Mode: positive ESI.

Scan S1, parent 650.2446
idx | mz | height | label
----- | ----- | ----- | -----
1 | 335.1269 | 71 | C21H19O4+
2 | 337.1049 | 999 | C20H17O5+
3 | 337.2338 | 112 | 
4 | 338.1081 | 195 | 
-> Best ion formula, uncertain: C31H40NO14+. Observed at 6.1 min.

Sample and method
Acquired on: maXis
Run type: blank
Study: Danone fermentation study
Accession: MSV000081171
